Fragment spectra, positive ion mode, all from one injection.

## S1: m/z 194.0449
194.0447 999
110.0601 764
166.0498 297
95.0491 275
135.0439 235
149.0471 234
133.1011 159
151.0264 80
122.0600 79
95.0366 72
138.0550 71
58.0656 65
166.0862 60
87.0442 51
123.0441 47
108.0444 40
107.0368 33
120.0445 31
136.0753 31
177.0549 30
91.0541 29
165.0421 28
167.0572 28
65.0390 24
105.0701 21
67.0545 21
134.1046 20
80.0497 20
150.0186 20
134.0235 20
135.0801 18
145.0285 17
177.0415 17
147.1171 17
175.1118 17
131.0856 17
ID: Ion formula C9H8NO4+; adduct and structure open. Elutes at 132 s.
Possible structures (probability): DIMBOA, COc1ccc2c(c1)OC(O)C(=O)N2O as [M+H-H2O]+ 30% | COc1ccc2c(c1)N(O)C(=O)C2=O as [M+H]+ 5% | not listed 65%
Fragment ions: 95.0491 C6H7O+ loss of C3HNO3 | 108.0444 C6H6NO+ loss of C3H2O3 | 110.0601 C6H8NO+ loss of C3O3 | 120.0445 C7H6NO+ loss of C2H2O3 | 122.0600 C7H8NO+ loss of C2O3 | 123.0441 C7H7O2+ loss of C2HNO2 | 135.0439 C8H7O2+ loss of CHNO2 | 138.0550 C7H8NO2+ loss of C2O2 | 149.0471 C8H7NO2+• | 151.0264 C7H5NO3+• | 166.0498 C8H8NO3+ loss of CO | 194.0447 C9H8NO4+ (precursor)

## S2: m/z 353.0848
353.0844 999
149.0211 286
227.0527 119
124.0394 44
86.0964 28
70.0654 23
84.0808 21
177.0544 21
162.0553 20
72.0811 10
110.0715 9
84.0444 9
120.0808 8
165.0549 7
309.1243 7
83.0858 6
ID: Ion C14H18NaO9+, likely [M+Na]+ of C14H18O9; structure open. Elutes at 131 s.
Possible structures for C14H18O9 [M+Na]+ (probability): CC(=O)OCC1OC(Oc2c(C)occc2=O)C(O)C(O)C1O 49% | not listed 51%
Fragment ions: 149.0211 C6H6NaO3+ | 177.0544 C10H9O3+ | 227.0527 C8H12NaO6+ | 353.0844 C14H18NaO9+ (precursor)

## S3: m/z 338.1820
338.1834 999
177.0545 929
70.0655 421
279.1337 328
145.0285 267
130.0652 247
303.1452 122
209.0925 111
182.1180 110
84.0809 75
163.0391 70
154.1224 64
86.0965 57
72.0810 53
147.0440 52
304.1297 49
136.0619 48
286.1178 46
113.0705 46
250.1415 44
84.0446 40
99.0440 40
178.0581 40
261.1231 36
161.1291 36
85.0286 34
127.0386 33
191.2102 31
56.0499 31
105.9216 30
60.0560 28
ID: Losses from the precursor: H2O + NH3 to 303.1452. Small ions: 154.1224 C9H16NO+, 136.0619 C5H6N5+, 130.0652 C9H8N+, 86.0965 C5H12N+, 84.0809 C5H10N+, 72.0810 C4H10N+, 70.0655 C4H8N+. Candidate ion formulas, none certain: C15H24N5O4+ 0.40. Elutes at 132 s.

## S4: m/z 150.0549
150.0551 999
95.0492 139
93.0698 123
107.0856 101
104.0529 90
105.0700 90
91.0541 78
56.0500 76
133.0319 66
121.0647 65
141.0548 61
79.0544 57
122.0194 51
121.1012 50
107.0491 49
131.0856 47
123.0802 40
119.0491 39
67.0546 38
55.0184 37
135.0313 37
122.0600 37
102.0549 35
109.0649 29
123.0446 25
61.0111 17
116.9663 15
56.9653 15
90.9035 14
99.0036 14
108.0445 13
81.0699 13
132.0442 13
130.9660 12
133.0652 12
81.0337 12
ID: Ion C8H8NO2+, likely [M+H]+ of C8H7NO2; structure open. Elutes at 133 s.

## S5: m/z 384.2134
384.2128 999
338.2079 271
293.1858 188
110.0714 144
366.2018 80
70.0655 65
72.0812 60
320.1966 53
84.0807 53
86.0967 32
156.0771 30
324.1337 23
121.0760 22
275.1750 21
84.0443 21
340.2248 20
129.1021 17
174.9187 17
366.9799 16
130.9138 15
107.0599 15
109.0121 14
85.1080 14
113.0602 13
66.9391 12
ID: Ion C18H30N3O6+, likely [M+H]+ of C18H29N3O6; structure open. Elutes at 133 s.
Possible structures for C18H29N3O6 [M+H]+ (probability): CCCNC(=O)C1OC1C(=O)NC(C(=O)N1CCCC1C(=O)O)C(C)CC 15% | not listed 85%
Fragment ions: 70.0655 C4H8N+ | 72.0812 C4H10N+ | 84.0443 C4H6NO+ | 84.0807 C5H10N+ | 86.0967 C5H12N+ | 107.0599 C6H7N2+ | 109.0121 C2H5O5+ | 110.0714 C5H8N3+ | 113.0602 C6H9O2+ | 121.0760 C7H9N2+ | 129.1021 C6H13N2O+ | 156.0771 C6H10N3O2+ | 275.1750 C16H23N2O2+ | 293.1858 C16H25N2O3+ loss of C2H5NO3 | 320.1966 C17H26N3O3+ loss of CH2O2 + H2O | 338.2079 C17H28N3O4+ loss of CH2O2 | 366.2018 C18H28N3O5+ loss of H2O | 384.2128 C18H30N3O6+ (precursor)

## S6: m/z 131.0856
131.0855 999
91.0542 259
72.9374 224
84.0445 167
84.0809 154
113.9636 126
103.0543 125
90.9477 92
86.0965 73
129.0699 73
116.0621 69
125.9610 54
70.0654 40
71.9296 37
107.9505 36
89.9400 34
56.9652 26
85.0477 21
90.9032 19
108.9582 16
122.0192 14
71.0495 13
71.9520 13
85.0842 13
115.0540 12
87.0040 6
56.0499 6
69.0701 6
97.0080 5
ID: Losses from the precursor: C2H4 to 103.0543. Small ions: 129.0699 C10H9+, 103.0543 C8H7+, 91.0542 C7H7+. Elutes at 131 s.

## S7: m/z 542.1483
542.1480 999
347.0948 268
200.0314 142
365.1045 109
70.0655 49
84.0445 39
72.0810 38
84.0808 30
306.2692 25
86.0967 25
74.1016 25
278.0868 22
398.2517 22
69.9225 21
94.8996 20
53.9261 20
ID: Ion C21H29NNaO14+, likely [M+Na]+ of C21H29NO14; structure open. A better scan would help confirm this. Elutes at 132 s.
Possible structures for C21H29NO14 [M+Na]+ (probability): COc1ccc2c(c1)OC(OC1OC(COC3OC(CO)C(O)C(O)C3O)C(O)C(O)C1O)C(=O)N2 (in silico) 12% | O=C1C(COC2OC(COC3OC(CO)C(O)C(O)C3O)C(O)C(O)C2O)Oc2ccccc2N1O (in silico) 3% | not listed 85%
Fragment ions: 70.0655 C4H8N+ | 72.0810 C4H10N+ | 84.0445 C4H6NO+ | 84.0808 C5H10N+ | 86.0967 C5H12N+ | 200.0314 C9H7NNaO3+ | 278.0868 C10H16NO8+ | 347.0948 C12H20NaO10+ | 365.1045 C12H22NaO11+ | 542.1480 C21H29NNaO14+ (precursor)

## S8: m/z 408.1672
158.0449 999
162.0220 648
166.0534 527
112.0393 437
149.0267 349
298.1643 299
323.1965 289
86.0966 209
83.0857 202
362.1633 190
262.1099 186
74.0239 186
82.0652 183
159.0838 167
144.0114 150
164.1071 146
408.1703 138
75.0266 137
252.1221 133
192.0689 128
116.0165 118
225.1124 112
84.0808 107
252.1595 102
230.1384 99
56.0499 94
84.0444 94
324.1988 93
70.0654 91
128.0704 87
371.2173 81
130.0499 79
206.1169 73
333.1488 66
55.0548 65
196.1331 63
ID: Losses from the precursor: C6H10O4 to 262.1099. Small ions: 164.1071 C10H14NO+, 158.0449 C6H8NO4+, 130.0499 C5H8NO3+, 128.0704 C6H10NO2+, 112.0393 C5H6NO2+, 86.0966 C5H12N+, 84.0808 C5H10N+, 84.0444 C4H6NO+, 83.0857 C6H11+, 82.0652 C5H8N+, 74.0239 C2H4NO2+, 70.0654 C4H8N+, 56.0499 C3H6N+, 55.0548 C4H7+. Candidate ion formulas, none certain: C17H30NO8S+ 0.21. Elutes at 132 s.

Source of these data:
Source given for the study: C57BL/6N
Mass spectrometer: Q Exactive
Time: pre sleep deprivation
Extract: methanol-water (1:1)
Method: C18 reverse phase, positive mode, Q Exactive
Material: control food
Latitude and longitude as deposited: 42.06 N, 87.67 W
Title: ONR Primary - Stool
Tags: sleep, GNPS, ONR, Stool, Metabolomics
Repository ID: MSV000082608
